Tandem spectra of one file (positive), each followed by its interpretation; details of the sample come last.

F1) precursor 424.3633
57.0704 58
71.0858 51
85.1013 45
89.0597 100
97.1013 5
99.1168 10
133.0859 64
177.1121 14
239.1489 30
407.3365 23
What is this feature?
Tentatively Laureth-5, CCCCCCCCCCCCOCCOCCOCCOCCOCCO or a related isomer (C22H46O6, [M+NH4]+). Class: Organooxygen compounds. RT 401 s.
Peak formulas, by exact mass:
- m/z 57.0704 C4H9+
- m/z 71.0858 C5H11+
- m/z 85.1013 C6H13+
- m/z 97.1013 C7H13+
- m/z 99.1168 C7H15+
- m/z 239.1489 C10H23O6+
- m/z 407.3365 C22H47O6+ (NH3 lost)
Possible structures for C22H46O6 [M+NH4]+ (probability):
- Laureth-5, CCCCCCCCCCCCOCCOCCOCCOCCOCCO 0.69
- CCCCCC(C)CCCCCOCCOCCOCCOCCOCCO 0.07
- CCCCCCCCC(C)CCOCCOCCOCCOCCOCCO 0.06
- CCCCCCC(C)CCCCOCCOCCOCCOCCOCCO 0.03
- other 0.15

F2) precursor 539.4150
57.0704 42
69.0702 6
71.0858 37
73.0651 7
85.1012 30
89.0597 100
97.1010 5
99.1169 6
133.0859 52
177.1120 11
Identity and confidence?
Likely Octaethylene glycol monododecyl ether, CCCCCCCCCCCCOCCOCCOCCOCCOCCOCCOCCOCCO or a close isomer (C28H58O9, [M+H]+). Class: Organooxygen compounds. RT 403 s.
Peak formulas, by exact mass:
- m/z 57.0704 C4H9+
- m/z 69.0702 C5H9+
- m/z 71.0858 C5H11+
- m/z 73.0651 C4H9O+
- m/z 85.1012 C6H13+
- m/z 89.0597 C4H9O2+
- m/z 97.1010 C7H13+
- m/z 99.1169 C7H15+
- m/z 133.0859 C6H13O3+
- m/z 177.1120 C8H17O4+
Possible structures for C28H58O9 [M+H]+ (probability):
- Octaethylene glycol monododecyl ether, CCCCCCCCCCCCOCCOCCOCCOCCOCCOCCOCCOCCO 0.72
- other 0.28

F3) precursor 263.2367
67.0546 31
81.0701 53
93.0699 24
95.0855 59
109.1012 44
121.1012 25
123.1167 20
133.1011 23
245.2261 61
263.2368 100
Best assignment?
Ion formula C18H31O+; adduct and structure open. Class: Fatty Acyls. RT 404 s.
Peak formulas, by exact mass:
- m/z 67.0546 C5H7+
- m/z 81.0701 C6H9+
- m/z 93.0699 C7H9+
- m/z 95.0855 C7H11+
- m/z 109.1012 C8H13+
- m/z 121.1012 C9H13+
- m/z 123.1167 C9H15+
- m/z 133.1011 C10H13+
- m/z 245.2261 C18H29+ (H2O lost)
- m/z 263.2368 C18H31O+ (precursor)

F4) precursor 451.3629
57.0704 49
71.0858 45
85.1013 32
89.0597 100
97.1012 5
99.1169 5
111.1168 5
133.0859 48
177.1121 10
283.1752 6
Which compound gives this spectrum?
Tentatively Hexaethylene glycol monododecyl ether, CCCCCCCCCCCCOCCOCCOCCOCCOCCOCCO or a related isomer (C24H50O7, [M+H]+). Class: Organooxygen compounds. RT 405 s.
Peak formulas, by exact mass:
- m/z 57.0704 C4H9+
- m/z 71.0858 C5H11+
- m/z 85.1013 C6H13+
- m/z 97.1012 C7H13+
- m/z 99.1169 C7H15+
- m/z 111.1168 C8H15+
- m/z 283.1752 C12H27O7+
Possible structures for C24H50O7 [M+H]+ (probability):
- Hexaethylene glycol monododecyl ether, CCCCCCCCCCCCOCCOCCOCCOCCOCCOCCO 0.56
- other 0.44

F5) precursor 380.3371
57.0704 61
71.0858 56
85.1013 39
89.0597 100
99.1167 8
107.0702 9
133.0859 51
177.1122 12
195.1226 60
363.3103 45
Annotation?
Likely 3,6,9,12-Tetraoxatetracosan-1-ol, CCCCCCCCCCCCOCCOCCOCCOCCO or a close isomer (C20H42O5, [M+NH4]+). Class: Organooxygen compounds. RT 406 s.
Peak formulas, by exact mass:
- m/z 57.0704 C4H9+
- m/z 71.0858 C5H11+
- m/z 85.1013 C6H13+
- m/z 99.1167 C7H15+
- m/z 107.0702 C4H11O3+
- m/z 195.1226 C8H19O5+
- m/z 363.3103 C20H43O5+ (NH3 lost)
Possible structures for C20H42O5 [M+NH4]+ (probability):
- 3,6,9,12-Tetraoxatetracosan-1-ol, CCCCCCCCCCCCOCCOCCOCCOCCO 0.80
- 2-[2-[2-[2-(5-methylundecoxy)ethoxy]ethoxy]ethoxy]ethanol, CCCCCCC(C)CCCCOCCOCCOCCOCCO 0.05
- other 0.15

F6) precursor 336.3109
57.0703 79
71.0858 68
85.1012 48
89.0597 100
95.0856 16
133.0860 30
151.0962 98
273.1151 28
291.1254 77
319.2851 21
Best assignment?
Likely Triethylene Glycol Monododecyl Ether, CCCCCCCCCCCCOCCOCCOCCO or a close isomer (C18H38O4, [M+NH4]+). Class: Organooxygen compounds. RT 408 s.
Peak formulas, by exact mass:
- m/z 57.0703 C4H9+
- m/z 71.0858 C5H11+
- m/z 85.1012 C6H13+
- m/z 95.0856 C7H11+
- m/z 151.0962 C6H15O4+
- m/z 319.2851 C18H39O4+ (NH3 lost)
Possible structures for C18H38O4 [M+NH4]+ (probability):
- Triethylene Glycol Monododecyl Ether, CCCCCCCCCCCCOCCOCCOCCO 0.75
- 2-[2-[2-(10-methylundecoxy)ethoxy]ethoxy]ethanol, CC(C)CCCCCCCCCOCCOCCOCCO 0.03
- other 0.22

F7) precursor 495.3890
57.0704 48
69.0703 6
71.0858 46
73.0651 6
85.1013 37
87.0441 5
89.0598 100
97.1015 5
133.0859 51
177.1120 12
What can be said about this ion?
Tentatively Dodecylheptaglycol, CCCCCCCCCCCCOCCOCCOCCOCCOCCOCCOCCO or a related isomer (C26H54O8, [M+H]+). Class: Organooxygen compounds. RT 408 s.
Peak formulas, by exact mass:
- m/z 57.0704 C4H9+
- m/z 69.0703 C5H9+
- m/z 71.0858 C5H11+
- m/z 73.0651 C4H9O+
- m/z 85.1013 C6H13+
- m/z 87.0441 C4H7O2+
- m/z 89.0598 C4H9O2+
- m/z 97.1015 C7H13+
- m/z 133.0859 C6H13O3+
- m/z 177.1120 C8H17O4+
Possible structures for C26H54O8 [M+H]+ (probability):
- Dodecylheptaglycol, CCCCCCCCCCCCOCCOCCOCCOCCOCCOCCOCCO 0.51
- other 0.49

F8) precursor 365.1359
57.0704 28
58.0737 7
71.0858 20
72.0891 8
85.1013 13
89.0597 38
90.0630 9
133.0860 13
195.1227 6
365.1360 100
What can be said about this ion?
Low-mass fragments fit 133.0860 C6H13O3+, 89.0597 C4H9O2+, 85.1013 C6H13+, 71.0858 C5H11+, 57.0704 C4H9+. Possible markers: 133.0860 (polyethylene glycol unit), 89.0597 (polyethylene glycol unit). Formula candidates: C15H26O8P+ (score 0.28, explains 65%); C20H22NaO5+ (score 0.09, explains 65%). RT 409 s.

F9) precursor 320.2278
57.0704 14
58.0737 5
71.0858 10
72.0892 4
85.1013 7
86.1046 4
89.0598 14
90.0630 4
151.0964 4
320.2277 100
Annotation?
Low-mass fragments fit 89.0598 C4H9O2+, 85.1013 C6H13+, 71.0858 C5H11+, 57.0704 C4H9+. Possible markers: 89.0598 (polyethylene glycol unit). RT 409 s.

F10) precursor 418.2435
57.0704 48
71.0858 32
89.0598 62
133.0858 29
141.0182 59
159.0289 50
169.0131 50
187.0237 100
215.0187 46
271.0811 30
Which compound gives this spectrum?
Ion C20H36NO8+, likely [M+NH4]+ of C20H32O8; structure open. RT 409 s.
Peak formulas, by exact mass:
- m/z 57.0704 C4H9+
- m/z 71.0858 C5H11+
- m/z 89.0598 C4H9O2+
- m/z 133.0858 C6H13O3+
- m/z 141.0182 C6H5O4+
- m/z 159.0289 C6H7O5+
- m/z 169.0131 C7H5O5+
- m/z 187.0237 C7H7O6+
- m/z 215.0187 C8H7O7+

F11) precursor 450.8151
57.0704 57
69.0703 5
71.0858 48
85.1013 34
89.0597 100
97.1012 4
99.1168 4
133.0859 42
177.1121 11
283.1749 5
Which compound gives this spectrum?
Low-mass fragments fit 133.0859 C6H13O3+, 89.0597 C4H9O2+, 85.1013 C6H13+, 71.0858 C5H11+, 69.0703 C5H9+, 57.0704 C4H9+. Possible markers: 133.0859 (polyethylene glycol unit), 89.0597 (polyethylene glycol unit). RT 411 s.

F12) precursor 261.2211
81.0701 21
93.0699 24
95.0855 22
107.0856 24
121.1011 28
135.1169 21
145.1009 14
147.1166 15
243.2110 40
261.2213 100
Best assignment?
Tentatively the lipid FA 18:3 (C18H30O2, [M+H-H2O]+). RT 412 s.
Peak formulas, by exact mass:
- m/z 81.0701 C6H9+
- m/z 93.0699 C7H9+
- m/z 95.0855 C7H11+
- m/z 107.0856 C8H11+
- m/z 121.1011 C9H13+
- m/z 135.1169 C10H15+
- m/z 145.1009 C11H13+
- m/z 147.1166 C11H15+
- m/z 243.2110 C18H27+ (H2O lost)
- m/z 261.2213 C18H29O+ (precursor)

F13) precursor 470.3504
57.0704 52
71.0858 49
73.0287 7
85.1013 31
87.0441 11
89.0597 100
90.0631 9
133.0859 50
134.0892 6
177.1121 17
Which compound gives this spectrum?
Low-mass fragments fit 133.0859 C6H13O3+, 89.0597 C4H9O2+, 87.0441 C4H7O2+, 85.1013 C6H13+, 73.0287 C3H5O2+, 71.0858 C5H11+, 57.0704 C4H9+. Possible markers: 133.0859 (polyethylene glycol unit), 89.0597 (polyethylene glycol unit). RT 412 s.

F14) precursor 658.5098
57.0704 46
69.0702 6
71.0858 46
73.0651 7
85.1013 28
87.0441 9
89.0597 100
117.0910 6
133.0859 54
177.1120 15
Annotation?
Tentatively C13-Alcohol-10-ethoxylate, CCCCCCCCCCCCCOCCOCCOCCOCCOCCOCCOCCOCCOCCOCCO or a related isomer (C33H68O11, [M+NH4]+). Class: Organooxygen compounds. RT 413 s.
Peak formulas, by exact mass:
- m/z 57.0704 C4H9+
- m/z 69.0702 C5H9+
- m/z 71.0858 C5H11+
- m/z 73.0651 C4H9O+
- m/z 85.1013 C6H13+
- m/z 87.0441 C4H7O2+
- m/z 89.0597 C4H9O2+
- m/z 117.0910 C6H13O2+
- m/z 133.0859 C6H13O3+
- m/z 177.1120 C8H17O4+
Possible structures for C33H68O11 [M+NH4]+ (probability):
- C13-Alcohol-10-ethoxylate, CCCCCCCCCCCCCOCCOCCOCCOCCOCCOCCOCCOCCOCCOCCO 0.38
- CC(C)CCCCCCCCCCOCCOCCOCCOCCOCCOCCOCCOCCOCCOCCO 0.04
- other 0.58

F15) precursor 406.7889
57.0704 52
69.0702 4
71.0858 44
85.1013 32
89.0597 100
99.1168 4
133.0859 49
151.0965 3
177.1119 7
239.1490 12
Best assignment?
Low-mass fragments fit 133.0859 C6H13O3+, 89.0597 C4H9O2+, 85.1013 C6H13+, 71.0858 C5H11+, 57.0704 C4H9+. Possible markers: 133.0859 (polyethylene glycol unit), 89.0597 (polyethylene glycol unit). RT 414 s.

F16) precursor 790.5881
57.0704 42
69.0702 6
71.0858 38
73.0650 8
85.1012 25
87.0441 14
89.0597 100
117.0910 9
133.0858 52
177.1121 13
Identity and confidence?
Ion C39H84NO14+, likely [M+NH4]+ of C39H80O14; structure open. Class: Organooxygen compounds. RT 415 s.
Peak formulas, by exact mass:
- m/z 57.0704 C4H9+
- m/z 69.0702 C5H9+
- m/z 71.0858 C5H11+
- m/z 73.0650 C4H9O+
- m/z 85.1012 C6H13+
- m/z 87.0441 C4H7O2+
- m/z 89.0597 C4H9O2+
- m/z 117.0910 C6H13O2+
- m/z 133.0858 C6H13O3+
- m/z 177.1121 C8H17O4+
Possible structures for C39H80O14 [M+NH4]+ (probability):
- CCCCCCCCCCCCCOCCOCCOCCOCCOCCOCCOCCOCCOCCOCCOCCOCCOCCO 0.26
- CC(C)CCCCCCCCCCOCCOCCOCCOCCOCCOCCOCCOCCOCCOCCOCCOCCOCCO 0.05
- other 0.69

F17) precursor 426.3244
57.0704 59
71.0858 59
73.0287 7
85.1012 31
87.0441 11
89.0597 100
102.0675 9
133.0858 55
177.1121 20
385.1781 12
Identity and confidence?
Low-mass fragments fit 133.0858 C6H13O3+, 89.0597 C4H9O2+, 87.0441 C4H7O2+, 85.1012 C6H13+, 73.0287 C3H5O2+, 71.0858 C5H11+, 57.0704 C4H9+. Possible markers: 133.0858 (polyethylene glycol unit), 89.0597 (polyethylene glycol unit). RT 415 s.

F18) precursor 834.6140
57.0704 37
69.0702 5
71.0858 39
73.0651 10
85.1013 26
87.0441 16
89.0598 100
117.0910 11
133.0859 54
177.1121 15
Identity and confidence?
Ion C41H88NO15+, likely [M+NH4]+ of C41H84O15; structure open. Class: Organooxygen compounds. RT 415 s.
Peak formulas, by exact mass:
- m/z 57.0704 C4H9+
- m/z 69.0702 C5H9+
- m/z 71.0858 C5H11+
- m/z 73.0651 C4H9O+
- m/z 85.1013 C6H13+
- m/z 87.0441 C4H7O2+
- m/z 89.0598 C4H9O2+
- m/z 117.0910 C6H13O2+
- m/z 133.0859 C6H13O3+
- m/z 177.1121 C8H17O4+
Possible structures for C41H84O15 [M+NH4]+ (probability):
- CCCCCCCCCCCCCOCCOCCOCCOCCOCCOCCOCCOCCOCCOCCOCCOCCOCCOCCO 0.28
- CC(C)CCCCCCCCCCOCCOCCOCCOCCOCCOCCOCCOCCOCCOCCOCCOCCOCCOCCO 0.06
- other 0.66

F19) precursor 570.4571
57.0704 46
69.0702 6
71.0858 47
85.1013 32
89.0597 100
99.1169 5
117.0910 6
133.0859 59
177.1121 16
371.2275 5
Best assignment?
Tentatively CCCCCCCCCCCCCOCCOCCOCCOCCOCCOCCOCCOCCO or a related isomer (C29H60O9, [M+NH4]+). Class: Organooxygen compounds. RT 416 s.
Peak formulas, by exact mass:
- m/z 57.0704 C4H9+
- m/z 69.0702 C5H9+
- m/z 71.0858 C5H11+
- m/z 85.1013 C6H13+
- m/z 89.0597 C4H9O2+
- m/z 99.1169 C7H15+
- m/z 117.0910 C6H13O2+
- m/z 133.0859 C6H13O3+
- m/z 177.1121 C8H17O4+
- m/z 371.2275 C16H35O9+
Possible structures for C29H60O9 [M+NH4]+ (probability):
- CCCCCCCCCCCCCOCCOCCOCCOCCOCCOCCOCCOCCO 0.41
- CC(C)CCCCCCCCCCOCCOCCOCCOCCOCCOCCOCCOCCO 0.10
- other 0.49

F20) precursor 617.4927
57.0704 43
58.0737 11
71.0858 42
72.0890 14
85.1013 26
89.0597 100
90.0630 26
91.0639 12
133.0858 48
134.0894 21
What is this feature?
Ion formula probably C30H69N2O10+. Another ion of the same compound would help confirm this. RT 422 s.
Peak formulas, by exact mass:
- m/z 57.0704 C4H9+
- m/z 71.0858 C5H11+
- m/z 85.1013 C6H13+
- m/z 89.0597 C4H9O2+
- m/z 133.0858 C6H13O3+

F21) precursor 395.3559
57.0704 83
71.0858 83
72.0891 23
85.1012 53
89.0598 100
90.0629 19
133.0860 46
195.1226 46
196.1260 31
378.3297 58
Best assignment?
Neutral losses: NH3 to 378.3297. Low-mass fragments fit 133.0860 C6H13O3+, 89.0598 C4H9O2+, 85.1012 C6H13+, 71.0858 C5H11+, 57.0704 C4H9+. Possible markers: 133.0860 (polyethylene glycol unit), 89.0598 (polyethylene glycol unit). RT 423 s.

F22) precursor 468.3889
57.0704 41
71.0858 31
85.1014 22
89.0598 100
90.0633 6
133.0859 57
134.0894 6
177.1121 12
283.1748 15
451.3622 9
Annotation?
Tentatively Hexaethylene glycol monododecyl ether, CCCCCCCCCCCCOCCOCCOCCOCCOCCOCCO or a related isomer (C24H50O7, [M+NH4]+). Class: Organooxygen compounds. RT 423 s.
Peak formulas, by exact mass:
- m/z 57.0704 C4H9+
- m/z 71.0858 C5H11+
- m/z 85.1014 C6H13+
- m/z 283.1748 C12H27O7+
- m/z 451.3622 C24H51O7+ (NH3 lost)
Possible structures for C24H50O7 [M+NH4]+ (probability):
- Hexaethylene glycol monododecyl ether, CCCCCCCCCCCCOCCOCCOCCOCCOCCOCCO 0.55
- other 0.45

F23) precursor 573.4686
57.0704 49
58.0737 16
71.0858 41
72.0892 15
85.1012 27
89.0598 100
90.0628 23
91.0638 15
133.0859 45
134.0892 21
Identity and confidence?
Ion formula probably C28H65N2O9+. Another ion of the same compound would help confirm this. RT 424 s.
Peak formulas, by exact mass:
- m/z 57.0704 C4H9+
- m/z 71.0858 C5H11+
- m/z 85.1012 C6H13+
- m/z 89.0598 C4H9O2+
- m/z 133.0859 C6H13O3+

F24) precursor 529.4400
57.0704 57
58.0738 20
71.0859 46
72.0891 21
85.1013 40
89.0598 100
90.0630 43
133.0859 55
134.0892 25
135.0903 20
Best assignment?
Low-mass fragments fit 133.0859 C6H13O3+, 89.0598 C4H9O2+, 85.1013 C6H13+, 71.0859 C5H11+, 57.0704 C4H9+. Possible markers: 133.0859 (polyethylene glycol unit), 89.0598 (polyethylene glycol unit). RT 424 s.

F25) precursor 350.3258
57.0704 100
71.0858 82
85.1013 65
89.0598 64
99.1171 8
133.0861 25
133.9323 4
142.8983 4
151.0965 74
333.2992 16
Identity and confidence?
Tentatively 2-[2-(2-tridecoxyethoxy)ethoxy]ethanol, CCCCCCCCCCCCCOCCOCCOCCO or a related isomer (C19H40O4, [M+NH4]+). Class: Organooxygen compounds. RT 424 s.
Peak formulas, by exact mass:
- m/z 57.0704 C4H9+
- m/z 71.0858 C5H11+
- m/z 85.1013 C6H13+
- m/z 99.1171 C7H15+
- m/z 151.0965 C6H15O4+
- m/z 333.2992 C19H41O4+ (NH3 lost)
Possible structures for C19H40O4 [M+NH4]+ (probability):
- 2-[2-(2-tridecoxyethoxy)ethoxy]ethanol, CCCCCCCCCCCCCOCCOCCOCCO 0.58
- 2-[2-[2-(11-methyldodecoxy)ethoxy]ethoxy]ethanol, CC(C)CCCCCCCCCCOCCOCCOCCO 0.07
- other 0.35

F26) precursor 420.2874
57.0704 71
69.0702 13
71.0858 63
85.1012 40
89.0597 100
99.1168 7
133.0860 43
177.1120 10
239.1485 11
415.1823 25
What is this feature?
Ion formula probably C26H39NNaO2+. Another ion of the same compound would help confirm this. RT 424 s.
Peak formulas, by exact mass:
- m/z 57.0704 C4H9+
- m/z 69.0702 C5H9+
- m/z 71.0858 C5H11+
- m/z 85.1012 C6H13+
- m/z 99.1168 C7H15+

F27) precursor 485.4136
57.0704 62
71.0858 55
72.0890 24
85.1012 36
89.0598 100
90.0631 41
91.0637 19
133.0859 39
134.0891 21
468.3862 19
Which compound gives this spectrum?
Neutral losses: NH3 to 468.3862. Low-mass fragments fit 133.0859 C6H13O3+, 89.0598 C4H9O2+, 85.1012 C6H13+, 71.0858 C5H11+, 57.0704 C4H9+. Possible markers: 133.0859 (polyethylene glycol unit), 89.0598 (polyethylene glycol unit). RT 426 s.

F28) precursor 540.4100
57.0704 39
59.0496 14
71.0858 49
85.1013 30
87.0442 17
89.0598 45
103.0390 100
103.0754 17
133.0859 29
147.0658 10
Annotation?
Tentatively CCCCCCCCCCCCCOCCOCCOCCOCCOCCOCCOCC(=O)O or a related isomer (C27H54O9, [M+NH4]+). Class: Carboxylic acids and derivatives. RT 427 s.
Peak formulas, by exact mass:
- m/z 57.0704 C4H9+
- m/z 59.0496 C3H7O+
- m/z 71.0858 C5H11+
- m/z 85.1013 C6H13+
- m/z 87.0442 C4H7O2+
- m/z 89.0598 C4H9O2+
- m/z 103.0390 C4H7O3+
- m/z 103.0754 C5H11O2+
- m/z 133.0859 C6H13O3+
- m/z 147.0658 C6H11O4+
Possible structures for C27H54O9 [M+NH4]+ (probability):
- CCCCCCCCCCCCCOCCOCCOCCOCCOCCOCCOCC(=O)O 0.68
- other 0.32

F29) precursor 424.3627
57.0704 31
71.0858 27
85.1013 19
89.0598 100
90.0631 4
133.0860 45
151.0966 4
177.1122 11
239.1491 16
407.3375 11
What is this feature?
Tentatively Laureth-5, CCCCCCCCCCCCOCCOCCOCCOCCOCCO or a related isomer (C22H46O6, [M+NH4]+). Class: Organooxygen compounds. RT 428 s.
Peak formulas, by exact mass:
- m/z 57.0704 C4H9+
- m/z 71.0858 C5H11+
- m/z 85.1013 C6H13+
- m/z 151.0966 C6H15O4+
- m/z 239.1491 C10H23O6+
- m/z 407.3375 C22H47O6+ (NH3 lost)
Possible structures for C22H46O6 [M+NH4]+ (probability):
- Laureth-5, CCCCCCCCCCCCOCCOCCOCCOCCOCCO 0.69
- CCCCCC(C)CCCCCOCCOCCOCCOCCOCCO 0.07
- CCCCCCCCC(C)CCOCCOCCOCCOCCOCCO 0.06
- CCCCCCC(C)CCCCOCCOCCOCCOCCOCCO 0.03
- other 0.15

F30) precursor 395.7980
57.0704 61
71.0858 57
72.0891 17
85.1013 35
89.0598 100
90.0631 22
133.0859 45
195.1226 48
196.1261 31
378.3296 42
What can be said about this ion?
Low-mass fragments fit 133.0859 C6H13O3+, 89.0598 C4H9O2+, 85.1013 C6H13+, 71.0858 C5H11+, 57.0704 C4H9+. Possible markers: 133.0859 (polyethylene glycol unit), 89.0598 (polyethylene glycol unit). RT 429 s.

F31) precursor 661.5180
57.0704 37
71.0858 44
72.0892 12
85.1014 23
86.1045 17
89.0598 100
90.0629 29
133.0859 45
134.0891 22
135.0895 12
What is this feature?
Ion formula probably C44H69O4+. Another ion of the same compound would help confirm this. RT 430 s.
Peak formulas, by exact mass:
- m/z 57.0704 C4H9+
- m/z 71.0858 C5H11+
- m/z 85.1014 C6H13+

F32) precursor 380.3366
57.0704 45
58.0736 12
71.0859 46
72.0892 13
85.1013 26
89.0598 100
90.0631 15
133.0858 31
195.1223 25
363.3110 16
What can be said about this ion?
Likely 3,6,9,12-Tetraoxatetracosan-1-ol, CCCCCCCCCCCCOCCOCCOCCOCCO or a close isomer (C20H42O5, [M+NH4]+). Class: Organooxygen compounds. RT 431 s.
Peak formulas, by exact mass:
- m/z 57.0704 C4H9+
- m/z 71.0859 C5H11+
- m/z 85.1013 C6H13+
- m/z 195.1223 C8H19O5+
- m/z 363.3110 C20H43O5+ (NH3 lost)
Possible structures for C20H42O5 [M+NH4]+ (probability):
- 3,6,9,12-Tetraoxatetracosan-1-ol, CCCCCCCCCCCCOCCOCCOCCOCCO 0.77
- 2-[2-[2-[2-(5-methylundecoxy)ethoxy]ethoxy]ethoxy]ethanol, CCCCCCC(C)CCCCOCCOCCOCCOCCO 0.05
- other 0.18

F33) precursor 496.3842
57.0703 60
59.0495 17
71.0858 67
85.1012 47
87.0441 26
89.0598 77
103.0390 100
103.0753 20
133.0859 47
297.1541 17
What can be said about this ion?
Tentatively CCCCCCCCCCCCCOCCOCCOCCOCCOCCOCC(=O)O or a related isomer (C25H50O8, [M+NH4]+). Class: Carboxylic acids and derivatives. RT 432 s.
Peak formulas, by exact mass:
- m/z 57.0703 C4H9+
- m/z 59.0495 C3H7O+
- m/z 71.0858 C5H11+
- m/z 85.1012 C6H13+
- m/z 87.0441 C4H7O2+
- m/z 89.0598 C4H9O2+
- m/z 103.0390 C4H7O3+
- m/z 103.0753 C5H11O2+
- m/z 133.0859 C6H13O3+
- m/z 297.1541 C12H25O8+
Possible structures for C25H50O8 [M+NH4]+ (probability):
- CCCCCCCCCCCCCOCCOCCOCCOCCOCCOCC(=O)O 0.60
- other 0.40

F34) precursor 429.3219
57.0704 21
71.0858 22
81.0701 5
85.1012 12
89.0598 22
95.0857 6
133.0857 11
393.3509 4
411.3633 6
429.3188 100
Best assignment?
Formula candidates: C24H45O6+ (score 0.55, explains 88%). If right, neutral C24H44O6, [M+H]+. Under C24H45O6+: fragments: 95.0857 C7H11+, 85.1012 C6H13+, 81.0701 C6H9+, 71.0858 C5H11+, 57.0704 C4H9+. RT 432 s.

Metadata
Source given for the study: environmental samples
MS platform: Q Exactive
Study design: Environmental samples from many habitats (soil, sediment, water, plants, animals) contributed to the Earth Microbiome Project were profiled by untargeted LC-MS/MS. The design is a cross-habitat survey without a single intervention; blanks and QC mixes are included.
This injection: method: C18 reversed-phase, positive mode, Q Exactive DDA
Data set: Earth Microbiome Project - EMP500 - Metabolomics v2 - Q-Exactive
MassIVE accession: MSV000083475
